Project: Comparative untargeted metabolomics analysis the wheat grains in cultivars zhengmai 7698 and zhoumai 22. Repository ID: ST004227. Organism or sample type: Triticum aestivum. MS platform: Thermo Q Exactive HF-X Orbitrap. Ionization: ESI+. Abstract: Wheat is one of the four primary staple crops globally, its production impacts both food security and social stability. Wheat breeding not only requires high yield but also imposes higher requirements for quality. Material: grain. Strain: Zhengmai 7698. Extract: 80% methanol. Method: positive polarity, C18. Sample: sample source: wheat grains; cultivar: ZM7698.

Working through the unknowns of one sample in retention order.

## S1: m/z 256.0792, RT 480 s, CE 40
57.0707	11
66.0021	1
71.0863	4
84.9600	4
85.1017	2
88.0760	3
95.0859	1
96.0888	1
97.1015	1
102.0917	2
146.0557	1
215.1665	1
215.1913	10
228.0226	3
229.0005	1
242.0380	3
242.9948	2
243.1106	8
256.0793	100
By mass alone: 102.0917 C5H12NO+, 88.0760 C4H10NO+, 71.0863 C5H11+, 57.0707 C4H9+. The spectrum may be mixed.

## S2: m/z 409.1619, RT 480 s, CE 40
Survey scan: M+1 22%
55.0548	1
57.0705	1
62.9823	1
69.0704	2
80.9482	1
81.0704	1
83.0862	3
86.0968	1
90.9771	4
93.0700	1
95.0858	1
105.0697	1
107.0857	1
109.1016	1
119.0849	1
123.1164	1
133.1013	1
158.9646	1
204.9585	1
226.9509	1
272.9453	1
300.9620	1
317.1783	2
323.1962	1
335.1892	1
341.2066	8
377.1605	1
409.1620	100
By mass alone: 133.1013 C10H13+, 123.1164 C9H15+, 109.1016 C8H13+, 107.0857 C8H11+, 105.0697 C8H9+, 95.0858 C7H11+, 93.0700 C7H9+, 86.0968 C5H12N+, 83.0862 C6H11+, 81.0704 C6H9+, 69.0704 C5H9+, 57.0705 C4H9+, 55.0548 C4H7+.

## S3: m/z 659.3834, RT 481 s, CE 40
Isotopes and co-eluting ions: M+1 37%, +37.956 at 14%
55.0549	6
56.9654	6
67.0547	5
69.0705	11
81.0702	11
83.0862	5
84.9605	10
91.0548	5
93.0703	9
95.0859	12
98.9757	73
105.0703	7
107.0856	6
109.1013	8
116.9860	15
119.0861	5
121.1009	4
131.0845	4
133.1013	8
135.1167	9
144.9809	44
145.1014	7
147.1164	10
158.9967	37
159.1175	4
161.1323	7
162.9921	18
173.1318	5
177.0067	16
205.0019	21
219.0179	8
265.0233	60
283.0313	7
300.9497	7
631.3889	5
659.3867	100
By mass alone: 161.1323 C12H17+, 159.1175 C12H15+, 145.1014 C11H13+, 135.1167 C10H15+, 133.1013 C10H13+, 121.1009 C9H13+, 119.0861 C9H11+, 109.1013 C8H13+, 107.0856 C8H11+, 105.0703 C8H9+, 95.0859 C7H11+, 93.0703 C7H9+, 91.0548 C7H7+, 83.0862 C6H11+, 81.0702 C6H9+, 69.0705 C5H9+, 67.0547 C5H7+, 55.0549 C4H7+.

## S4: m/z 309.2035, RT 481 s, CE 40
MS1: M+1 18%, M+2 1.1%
69.0706	1	C5H9+
111.0419	1	C4H8NaO2+ (C12H22O2 lost)
111.1168	1	C8H15+ (C8H15NaO4 lost)
215.8961	1
221.1509	2	C12H22NaO2+ (C4H8O2 lost)
282.1736	1
300.9525	1
309.2038	100	C16H30NaO4+ (precursor)
Tentatively 2,2,4-Trimethyl-1,3-pentadienol diisobutyrate, CC(C)C(=O)OCC(C)(C)C(OC(=O)C(C)C)C(C)C (C16H30O4, [M+Na]+). Class: Carboxylic acids and derivatives.
Structure candidates for C16H30O4 [M+Na]+, most likely first: 0.55 2,2,4-Trimethyl-1,3-pentadienol diisobutyrate, CC(C)C(=O)OCC(C)(C)C(OC(=O)C(C)C)C(C)C; 0.06 (3-butanoyloxy-2,2,4-trimethylpentyl) butanoate, CCCC(=O)OCC(C)(C)C(OC(=O)CCC)C(C)C; 0.06 2,4,4-trimethylpentane-1,3-diyl bis(2-methylpropanoate), CC(C)C(=O)OCC(C)C(OC(=O)C(C)C)C(C)(C)C; 0.03 [2,2,4-trimethyl-3-(2-methylpropanoyloxy)pentyl] butanoate, CCCC(=O)OCC(C)(C)C(OC(=O)C(C)C)C(C)C; 0.30 not listed

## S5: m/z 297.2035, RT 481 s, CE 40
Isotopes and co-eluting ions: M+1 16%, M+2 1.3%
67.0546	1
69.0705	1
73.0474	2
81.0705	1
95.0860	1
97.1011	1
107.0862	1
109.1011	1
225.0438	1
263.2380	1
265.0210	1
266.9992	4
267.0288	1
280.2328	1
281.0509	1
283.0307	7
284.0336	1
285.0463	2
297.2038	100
C15H30NaO4+; most likely C15H30O4 as [M+Na]+. No structure assigned.

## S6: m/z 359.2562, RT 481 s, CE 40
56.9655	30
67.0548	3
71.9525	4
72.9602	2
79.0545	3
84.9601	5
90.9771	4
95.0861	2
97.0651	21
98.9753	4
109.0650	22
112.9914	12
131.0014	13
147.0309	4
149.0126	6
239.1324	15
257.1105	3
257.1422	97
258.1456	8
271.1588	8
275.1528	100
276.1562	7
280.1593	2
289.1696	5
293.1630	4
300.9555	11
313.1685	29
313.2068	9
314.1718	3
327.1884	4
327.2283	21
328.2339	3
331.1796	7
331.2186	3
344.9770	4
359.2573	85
Ion formula probably C21H36NaO3+. This ion alone may not settle the call. Much of the strong signal is not assigned to this ion. The spectrum may be mixed.

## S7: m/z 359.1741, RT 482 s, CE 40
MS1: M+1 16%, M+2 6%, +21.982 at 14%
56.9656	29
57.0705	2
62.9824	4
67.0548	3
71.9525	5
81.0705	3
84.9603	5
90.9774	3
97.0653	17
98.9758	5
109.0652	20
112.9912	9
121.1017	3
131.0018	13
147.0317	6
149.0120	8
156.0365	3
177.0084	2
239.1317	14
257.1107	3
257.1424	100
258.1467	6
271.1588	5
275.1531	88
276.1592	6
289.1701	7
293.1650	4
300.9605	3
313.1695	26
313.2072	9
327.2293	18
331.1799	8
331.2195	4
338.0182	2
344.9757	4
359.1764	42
Precursor loses CH2O2 to 313.1695. By mass alone: 109.0652 C7H9O+, 97.0653 C6H9O+.

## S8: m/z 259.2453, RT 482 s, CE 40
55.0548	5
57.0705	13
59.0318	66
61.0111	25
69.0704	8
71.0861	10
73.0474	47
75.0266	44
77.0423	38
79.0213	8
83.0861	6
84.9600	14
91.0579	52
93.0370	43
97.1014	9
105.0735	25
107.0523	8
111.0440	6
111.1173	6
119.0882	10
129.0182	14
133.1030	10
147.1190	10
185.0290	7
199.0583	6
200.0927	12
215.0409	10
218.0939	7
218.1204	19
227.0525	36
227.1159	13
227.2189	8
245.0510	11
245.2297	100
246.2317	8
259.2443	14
By mass alone: 71.0861 C5H11+, 57.0705 C4H9+, 55.0548 C4H7+. The spectrum may be mixed.

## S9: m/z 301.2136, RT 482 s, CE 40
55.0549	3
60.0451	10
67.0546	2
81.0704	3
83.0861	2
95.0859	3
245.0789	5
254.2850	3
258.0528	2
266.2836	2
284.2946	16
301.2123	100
The ion is C18H30NaO2+. This ion alone may not settle the call. The spectrum may be mixed.

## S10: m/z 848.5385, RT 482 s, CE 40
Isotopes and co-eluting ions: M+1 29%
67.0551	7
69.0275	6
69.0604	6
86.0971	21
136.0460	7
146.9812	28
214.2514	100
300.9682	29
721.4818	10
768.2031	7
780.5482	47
By mass alone: 86.0971 C5H12N+, 67.0551 C5H7+. Possible markers: 86.0971 (leucine or isoleucine immonium).

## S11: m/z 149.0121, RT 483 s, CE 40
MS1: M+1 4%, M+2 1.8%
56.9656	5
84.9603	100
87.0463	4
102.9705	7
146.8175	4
Probably not a sample metabolite as such: calcium adduct ion, CaC3H9O4+.

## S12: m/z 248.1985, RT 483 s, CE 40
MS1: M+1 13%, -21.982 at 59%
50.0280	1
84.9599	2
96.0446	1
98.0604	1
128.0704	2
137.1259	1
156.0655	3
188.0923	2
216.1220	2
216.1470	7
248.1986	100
The ion is C14H27NNaO+. This ion alone may not settle the call.

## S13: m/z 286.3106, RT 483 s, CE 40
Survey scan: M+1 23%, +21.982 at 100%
57.0707	10	C4H9+
58.0659	4	C3H8N+
62.0608	6	C2H8NO+
69.0707	1	C5H9+
71.0862	5	C5H11+
81.0340	2
84.9603	3
85.1015	2	C6H13+
89.9978	1
95.0863	1	C7H11+ (C11H29NO lost)
120.1200	1
133.0498	2
156.9546	4
169.8313	1
213.8606	17
268.2995	5	C18H38N+ (H2O lost)
269.1888	1
286.3104	100	C18H40NO+ (precursor)
The ion is C18H40NO+.

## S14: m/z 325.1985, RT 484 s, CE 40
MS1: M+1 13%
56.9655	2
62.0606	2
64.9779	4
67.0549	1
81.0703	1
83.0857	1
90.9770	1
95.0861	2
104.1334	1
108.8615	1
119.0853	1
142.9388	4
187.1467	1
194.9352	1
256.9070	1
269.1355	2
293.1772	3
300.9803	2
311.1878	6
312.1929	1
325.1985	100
The ion is C16H30NaO5+. This ion alone may not settle the call.

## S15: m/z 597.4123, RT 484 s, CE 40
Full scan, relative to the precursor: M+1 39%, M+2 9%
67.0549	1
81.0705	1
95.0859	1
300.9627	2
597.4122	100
The ion is C35H58NaO6+. A better scan would help confirm this.
